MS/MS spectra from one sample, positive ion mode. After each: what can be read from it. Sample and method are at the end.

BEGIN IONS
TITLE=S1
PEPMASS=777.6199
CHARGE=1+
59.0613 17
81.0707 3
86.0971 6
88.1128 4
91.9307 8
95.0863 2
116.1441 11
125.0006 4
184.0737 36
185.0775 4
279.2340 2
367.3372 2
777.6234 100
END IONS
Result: Low-mass fragments fit 116.1441 C7H18N+, 88.1128 C5H14N+, 86.0971 C5H12N+, 81.0707 C6H9+, 59.0613 C2H7N2+. RT = 14.5 min

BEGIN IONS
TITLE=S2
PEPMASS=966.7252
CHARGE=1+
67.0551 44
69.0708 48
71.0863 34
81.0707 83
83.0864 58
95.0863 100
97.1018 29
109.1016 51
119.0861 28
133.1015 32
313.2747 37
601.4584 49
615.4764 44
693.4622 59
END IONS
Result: Low-mass fragments fit 119.0861 C9H11+, 109.1016 C8H13+, 97.1018 C7H13+, 95.0863 C7H11+, 83.0864 C6H11+, 81.0707 C6H9+, 71.0863 C5H11+, 69.0708 C5H9+, 67.0551 C5H7+. RT = 14.4 min

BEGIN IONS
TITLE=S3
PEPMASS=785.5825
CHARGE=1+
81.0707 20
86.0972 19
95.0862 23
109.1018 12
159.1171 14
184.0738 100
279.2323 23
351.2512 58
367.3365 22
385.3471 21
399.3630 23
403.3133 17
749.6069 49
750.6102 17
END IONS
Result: Losses from the precursor: HCl to 749.6069. Low-mass fragments fit 109.1018 C8H13+, 95.0862 C7H11+, 86.0972 C5H12N+, 81.0707 C6H9+. RT = 14.5 min

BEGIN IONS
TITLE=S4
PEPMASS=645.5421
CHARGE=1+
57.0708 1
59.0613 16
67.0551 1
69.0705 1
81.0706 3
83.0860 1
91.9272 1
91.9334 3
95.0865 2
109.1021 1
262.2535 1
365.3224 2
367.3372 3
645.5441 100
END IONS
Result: The ion is C39H74NaO5+. RT = 14.4 min

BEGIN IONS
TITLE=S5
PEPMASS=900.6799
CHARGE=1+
69.0707 28 C5H9+
81.0706 14 C6H9+
83.0863 28 C6H11+
86.0972 61 C5H12N+
91.9324 16
95.0862 17 C7H11+
97.1018 22 C7H13+
102.1284 16 C6H16N+
111.1174 12 C8H15+
146.9820 67 C2H5NaO4P+
184.0737 83
717.6186 15
841.6053 33
900.6818 100 C52H96NNaO7P+ (precursor)
END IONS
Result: Best ion formula, uncertain: C52H96NNaO7P+. Another ion of the same compound would help confirm this. (p = 0.89). RT = 14.4 min

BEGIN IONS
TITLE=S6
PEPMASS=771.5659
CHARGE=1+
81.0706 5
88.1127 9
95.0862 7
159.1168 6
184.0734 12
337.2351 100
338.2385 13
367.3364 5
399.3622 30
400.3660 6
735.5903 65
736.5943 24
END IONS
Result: Losses from the precursor: HCl to 735.5903. Low-mass fragments fit 95.0862 C7H11+, 88.1127 C5H14N+, 81.0706 C6H9+. RT = 14.4 min

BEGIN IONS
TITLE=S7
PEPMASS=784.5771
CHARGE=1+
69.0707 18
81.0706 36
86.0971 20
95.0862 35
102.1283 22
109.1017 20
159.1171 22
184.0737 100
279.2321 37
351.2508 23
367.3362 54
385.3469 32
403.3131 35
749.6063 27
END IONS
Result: Low-mass fragments fit 109.1017 C8H13+, 102.1283 C6H16N+, 95.0862 C7H11+, 86.0971 C5H12N+, 81.0706 C6H9+, 69.0707 C5H9+. RT = 14.3 min

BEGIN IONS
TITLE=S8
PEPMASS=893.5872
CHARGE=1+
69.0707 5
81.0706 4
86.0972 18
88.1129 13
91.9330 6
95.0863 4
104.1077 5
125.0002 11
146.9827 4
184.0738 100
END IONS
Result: Low-mass fragments fit 104.1077 C5H14NO+, 88.1129 C5H14N+, 86.0972 C5H12N+, 69.0707 C5H9+. RT = 14.5 min

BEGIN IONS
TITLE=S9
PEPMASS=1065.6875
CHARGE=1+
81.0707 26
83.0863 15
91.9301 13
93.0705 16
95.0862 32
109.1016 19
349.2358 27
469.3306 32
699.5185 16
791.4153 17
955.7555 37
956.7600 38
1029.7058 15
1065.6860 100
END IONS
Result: Low-mass fragments fit 109.1016 C8H13+, 95.0862 C7H11+, 93.0705 C7H9+, 83.0863 C6H11+, 81.0707 C6H9+. RT = 14.4 min

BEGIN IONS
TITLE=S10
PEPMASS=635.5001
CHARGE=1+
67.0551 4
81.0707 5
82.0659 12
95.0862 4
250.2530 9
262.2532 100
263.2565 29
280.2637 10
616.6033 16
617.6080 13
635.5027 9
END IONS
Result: The ion is C37H72KO5+. Another ion of the same compound would help confirm this. Much of the strong signal is not assigned to this ion. RT = 14.4 min

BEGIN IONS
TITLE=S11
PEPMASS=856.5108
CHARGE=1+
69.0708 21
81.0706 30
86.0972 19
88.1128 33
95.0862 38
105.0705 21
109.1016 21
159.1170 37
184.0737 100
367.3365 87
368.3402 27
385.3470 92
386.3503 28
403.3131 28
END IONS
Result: Low-mass fragments fit 109.1016 C8H13+, 105.0705 C8H9+, 95.0862 C7H11+, 88.1128 C5H14N+, 86.0972 C5H12N+, 81.0706 C6H9+, 69.0708 C5H9+. RT = 14.5 min

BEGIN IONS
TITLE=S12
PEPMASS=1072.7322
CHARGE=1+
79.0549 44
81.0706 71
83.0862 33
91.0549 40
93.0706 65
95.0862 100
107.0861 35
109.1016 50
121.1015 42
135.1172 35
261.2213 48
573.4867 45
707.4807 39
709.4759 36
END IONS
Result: Low-mass fragments fit 109.1016 C8H13+, 107.0861 C8H11+, 95.0862 C7H11+, 93.0706 C7H9+, 91.0549 C7H7+, 83.0862 C6H11+, 81.0706 C6H9+, 79.0549 C6H7+. RT = 14.4 min

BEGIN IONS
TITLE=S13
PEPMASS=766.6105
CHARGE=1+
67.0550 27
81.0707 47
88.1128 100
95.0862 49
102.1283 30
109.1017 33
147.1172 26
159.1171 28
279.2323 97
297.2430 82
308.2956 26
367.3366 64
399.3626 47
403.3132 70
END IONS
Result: Low-mass fragments fit 109.1017 C8H13+, 102.1283 C6H16N+, 95.0862 C7H11+, 88.1128 C5H14N+, 81.0707 C6H9+, 67.0550 C5H7+. RT = 14.4 min

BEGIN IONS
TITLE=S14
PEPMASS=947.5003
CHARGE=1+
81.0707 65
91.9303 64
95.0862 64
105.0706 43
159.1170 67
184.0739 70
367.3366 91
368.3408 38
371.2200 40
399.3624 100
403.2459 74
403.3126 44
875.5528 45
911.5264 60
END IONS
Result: Losses from the precursor: HCl to 911.5264. Low-mass fragments fit 105.0706 C8H9+, 95.0862 C7H11+, 81.0707 C6H9+. RT = 14.3 min

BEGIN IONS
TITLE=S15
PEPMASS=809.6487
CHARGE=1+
59.0613 81 C2H7N2+
67.0550 6 C5H7+
81.0707 11 C6H9+
86.0971 41 C5H12N+
95.0860 12 C7H11+
125.0003 10
146.9820 30
184.0737 100
264.2685 12
279.2334 6
367.3354 7
626.5882 25
750.5806 10 C42H82NNaO6P+ (C3H9N lost)
809.6558 22 C45H91N2NaO6P+ (precursor)
END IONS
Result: Best ion formula, uncertain: C45H91N2NaO6P+. (p = 0.58). RT = 14.4 min

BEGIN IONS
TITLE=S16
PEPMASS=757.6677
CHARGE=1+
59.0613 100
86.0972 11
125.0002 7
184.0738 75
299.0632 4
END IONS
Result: Low-mass fragments fit 86.0972 C5H12N+, 59.0613 C2H7N2+. RT = 14.3 min

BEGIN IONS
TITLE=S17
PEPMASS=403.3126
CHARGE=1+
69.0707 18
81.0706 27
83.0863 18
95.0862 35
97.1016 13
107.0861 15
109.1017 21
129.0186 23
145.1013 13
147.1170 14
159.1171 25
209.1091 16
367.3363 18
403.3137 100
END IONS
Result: Losses from the precursor: HCl to 367.3363. Low-mass fragments fit 109.1017 C8H13+, 107.0861 C8H11+, 97.1016 C7H13+, 95.0862 C7H11+, 83.0863 C6H11+, 81.0706 C6H9+, 69.0707 C5H9+. Candidate ion formulas, none certain: C28H39N2+ (85% of fragment height). RT = 14.4 min

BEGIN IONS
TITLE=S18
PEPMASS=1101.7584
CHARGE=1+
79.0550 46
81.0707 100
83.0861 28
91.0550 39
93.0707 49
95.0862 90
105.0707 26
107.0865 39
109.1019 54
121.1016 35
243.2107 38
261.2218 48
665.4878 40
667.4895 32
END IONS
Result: Low-mass fragments fit 121.1016 C9H13+, 109.1019 C8H13+, 107.0865 C8H11+, 105.0707 C8H9+, 95.0862 C7H11+, 93.0707 C7H9+, 91.0550 C7H7+, 83.0861 C6H11+, 81.0707 C6H9+, 79.0550 C6H7+. RT = 14.4 min

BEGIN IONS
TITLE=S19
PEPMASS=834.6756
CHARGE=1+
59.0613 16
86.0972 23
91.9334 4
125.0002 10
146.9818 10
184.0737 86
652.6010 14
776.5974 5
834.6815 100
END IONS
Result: Low-mass fragments fit 86.0972 C5H12N+, 59.0613 C2H7N2+. RT = 14.5 min

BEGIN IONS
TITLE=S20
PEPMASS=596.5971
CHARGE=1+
57.0708 29 C4H9+
71.0863 32 C5H11+
85.1019 21 C6H13+
88.0763 16 C4H10NO+
88.1128 25 C5H14N+
95.0862 23 C7H11+
283.2635 46 C18H35O2+
311.2947 23 C20H39O2+
312.3271 24 C20H42NO+
313.2738 19 C19H37O3+
340.3576 45 C22H46NO+
341.3054 17 C21H41O3+
579.5357 66
596.5984 100 C38H78NO3+ (precursor)
END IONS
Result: Best ion formula, uncertain: C38H78NO3+. This scan alone may not settle the call. (p = 0.84). RT = 14.4 min.
Candidates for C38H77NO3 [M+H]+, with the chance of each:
- 0.05 N-dotriacontyl-5,6-dihydroxyhexanamide, CCCCCCCCCCCCCCCCCCCCCCCCCCCCCCCCNC(=O)CCCC(O)CO
- 0.05 N-(16,18-dihydroxyoctadecyl)icosanamide, CCCCCCCCCCCCCCCCCCCC(=O)NCCCCCCCCCCCCCCCC(O)CCO
- 0.90 not listed

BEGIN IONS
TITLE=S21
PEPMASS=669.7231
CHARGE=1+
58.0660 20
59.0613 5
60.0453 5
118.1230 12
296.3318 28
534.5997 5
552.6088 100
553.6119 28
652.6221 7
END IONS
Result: Low-mass fragments fit 118.1230 C6H16NO+, 58.0660 C3H8N+. RT = 14.4 min

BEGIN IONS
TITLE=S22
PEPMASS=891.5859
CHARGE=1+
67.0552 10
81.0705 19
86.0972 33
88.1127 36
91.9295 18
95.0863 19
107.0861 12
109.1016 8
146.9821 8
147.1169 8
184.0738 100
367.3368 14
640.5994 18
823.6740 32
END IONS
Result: Low-mass fragments fit 109.1016 C8H13+, 107.0861 C8H11+, 95.0863 C7H11+, 88.1127 C5H14N+, 86.0972 C5H12N+, 81.0705 C6H9+, 67.0552 C5H7+. RT = 14.5 min

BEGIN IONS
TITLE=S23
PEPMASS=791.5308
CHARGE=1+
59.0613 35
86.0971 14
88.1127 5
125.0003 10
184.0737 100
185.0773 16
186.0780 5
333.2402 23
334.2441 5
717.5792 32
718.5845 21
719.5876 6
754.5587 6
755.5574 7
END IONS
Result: Low-mass fragments fit 86.0971 C5H12N+, 59.0613 C2H7N2+. RT = 14.4 min

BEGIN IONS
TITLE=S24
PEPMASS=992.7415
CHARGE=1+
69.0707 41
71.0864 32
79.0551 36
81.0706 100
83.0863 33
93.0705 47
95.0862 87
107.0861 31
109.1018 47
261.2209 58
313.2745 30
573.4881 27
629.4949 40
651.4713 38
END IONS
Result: Low-mass fragments fit 109.1018 C8H13+, 107.0861 C8H11+, 95.0862 C7H11+, 93.0705 C7H9+, 83.0863 C6H11+, 81.0706 C6H9+, 79.0551 C6H7+, 71.0864 C5H11+, 69.0707 C5H9+. RT = 14.3 min

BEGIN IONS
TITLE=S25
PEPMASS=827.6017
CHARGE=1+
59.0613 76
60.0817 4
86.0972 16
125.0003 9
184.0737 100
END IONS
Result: Low-mass fragments fit 86.0972 C5H12N+, 59.0613 C2H7N2+. RT = 14.4 min

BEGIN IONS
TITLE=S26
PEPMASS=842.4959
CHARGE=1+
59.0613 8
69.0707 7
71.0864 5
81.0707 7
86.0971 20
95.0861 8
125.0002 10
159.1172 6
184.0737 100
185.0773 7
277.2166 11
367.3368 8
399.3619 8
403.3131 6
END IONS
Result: Low-mass fragments fit 95.0861 C7H11+, 86.0971 C5H12N+, 81.0707 C6H9+, 71.0864 C5H11+, 69.0707 C5H9+, 59.0613 C2H7N2+. RT = 14.3 min

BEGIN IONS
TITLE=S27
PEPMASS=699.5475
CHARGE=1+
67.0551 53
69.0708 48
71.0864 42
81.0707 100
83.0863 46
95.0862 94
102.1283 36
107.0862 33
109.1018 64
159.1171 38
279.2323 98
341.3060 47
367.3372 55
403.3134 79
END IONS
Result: Low-mass fragments fit 109.1018 C8H13+, 107.0862 C8H11+, 102.1283 C6H16N+, 95.0862 C7H11+, 83.0863 C6H11+, 81.0707 C6H9+, 71.0864 C5H11+, 69.0708 C5H9+, 67.0551 C5H7+. RT = 14.4 min

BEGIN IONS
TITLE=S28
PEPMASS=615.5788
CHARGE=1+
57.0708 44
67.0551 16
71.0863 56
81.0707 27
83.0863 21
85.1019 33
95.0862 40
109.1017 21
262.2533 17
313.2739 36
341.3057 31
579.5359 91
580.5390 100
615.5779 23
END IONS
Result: The ion is C37H76NO5+. What was isolated is the M+1 isotope of that ion. (p = 0.98). RT = 14.3 min

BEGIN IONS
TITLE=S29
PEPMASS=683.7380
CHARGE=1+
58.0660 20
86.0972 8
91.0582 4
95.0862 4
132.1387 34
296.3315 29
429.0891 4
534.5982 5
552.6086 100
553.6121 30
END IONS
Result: Low-mass fragments fit 132.1387 C7H18NO+, 86.0972 C5H12N+, 58.0660 C3H8N+. RT = 14.4 min

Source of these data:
Sample origin: Homo sapiens
MS platform: Q-Exactive
Preparation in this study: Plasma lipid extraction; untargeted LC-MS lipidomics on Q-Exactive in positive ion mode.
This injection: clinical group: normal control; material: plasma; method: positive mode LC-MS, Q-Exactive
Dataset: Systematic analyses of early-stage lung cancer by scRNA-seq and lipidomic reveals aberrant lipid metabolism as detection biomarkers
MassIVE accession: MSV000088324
